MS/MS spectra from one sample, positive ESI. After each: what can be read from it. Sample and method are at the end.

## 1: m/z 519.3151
519.3148 (100, C25H44N4NaO6+ precursor), 461.3073 (18), 462.3285 (3), 184.0698 (3, C7H10N3O3+)
What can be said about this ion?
Best ion formula, uncertain: C25H44N4NaO6+. This scan alone may not settle the call. It comes off at 5.9 min.

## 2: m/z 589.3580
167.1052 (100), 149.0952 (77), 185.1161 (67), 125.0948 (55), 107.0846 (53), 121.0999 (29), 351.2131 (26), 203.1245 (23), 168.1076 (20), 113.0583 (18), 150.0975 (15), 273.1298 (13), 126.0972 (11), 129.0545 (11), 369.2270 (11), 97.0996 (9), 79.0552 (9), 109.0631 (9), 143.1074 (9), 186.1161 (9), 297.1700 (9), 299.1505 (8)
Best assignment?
Low-mass fragments fit 121.0999 C9H13+, 107.0846 C8H11+, 97.0996 C7H13+. Formula: undetermined. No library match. It comes off at 6.0 min.

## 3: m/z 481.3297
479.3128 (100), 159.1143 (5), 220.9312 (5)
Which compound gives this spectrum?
The ion is C29H46NaO4+. This ion alone may not settle the call. It comes off at 6.3 min.

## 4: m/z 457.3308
149.0947 (100, C10H13O+), 187.1468 (42, C14H19+), 189.1613 (29, C14H21+), 161.1327 (27), 439.3182 (27, C29H43O3+ (H2O lost)), 233.1501 (23, C15H21O2+), 193.1577 (22, C13H21O+), 185.1326 (22), 231.1367 (21, C15H19O2+), 145.0992 (20, C11H13+), 175.1475 (20, C13H19+), 173.1324 (20), 199.1487 (18), 411.3257 (17), 119.0829 (17), 109.1004 (16, C8H13+), 147.1148 (16, C11H15+), 150.0979 (16), 177.1610 (15, C13H21+), 133.0998 (14, C10H13+), 159.1151 (14, C12H15+), 412.3287 (14, C28H44O2+•)
Best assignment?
Likely formula C29H44O4 ([M+H]+, ion C29H45O4+). It comes off at 6.3 min.
Structure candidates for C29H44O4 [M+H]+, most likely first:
  30-Norhederagenin, C=C1CCC2(C(=O)O)CCC3(C)C(=CCC4C5(C)CCC(O)C(C)(CO)C5CCC43C)C2C1 11%
  CC(C)=CCCC1=C2C(CC3(C)C2CC(O)C2C4(C)CCC(O)C(C)C4CCC23C)OC1=O 4%
  not listed 85%

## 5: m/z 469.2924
155.0096 (100, C3H8O5P+), 98.9827 (49, H4O4P+), 161.1301 (10, C12H17+), 177.1620 (10, C13H21+), 467.3491 (9), 156.0120 (7), 409.3578 (7), 173.0171 (6), 231.1752 (6), 229.0472 (5), 135.1161 (5, C10H15+), 174.0258 (5), 159.1161 (5, C12H15+)
Which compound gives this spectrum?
Tentatively the lipid LPG O-16:1 (C22H45O8P, [M+H]+). It comes off at 6.9 min.

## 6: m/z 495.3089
155.0087 (100, C3H8O5P+), 98.9826 (29, H4O4P+), 173.0198 (16, C3H10O6P+), 229.0448 (14, C6H14O7P+), 156.0132 (6), 81.0732 (5)
What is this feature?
Likely formula C24H47O8P ([M+H]+, ion C24H48O8P+). Class: Glycerophospholipids. It comes off at 7.1 min.

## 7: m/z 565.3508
145.0840 (100, C7H13O3+), 155.0088 (18, C3H8O5P+), 281.0731 (12), 71.0515 (9), 95.0848 (7, C7H11+), 146.0905 (7), 98.9819 (7), 128.9491 (5)
What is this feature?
Best ion formula, uncertain: C28H54O9P+. It comes off at 8.1 min.

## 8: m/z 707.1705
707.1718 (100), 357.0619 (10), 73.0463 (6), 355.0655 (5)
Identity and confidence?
Reads as siloxane background ion. This scan alone may not settle the call. It comes off at 9.6 min.

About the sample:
Species: Mus musculus
Acquired on: maXis
Preparation in this study: Extraction with 50% MeOH containing sulfamethazine, resuspended in 50% MeOH; C18 reversed-phase UHPLC, Bruker maXis Impact, positive mode LC-MS/MS.
Sample metadata: treatment: control (no stimulation); latitude and longitude as deposited: 34.15 N, 118.14 W; time: post-injection day 10; method: C18 UHPLC maXis positive; genotype: TH-Cre; material: cecal content; extract: 50% methanol
Data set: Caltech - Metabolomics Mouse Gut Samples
Keywords: mouse, fecal, cecum
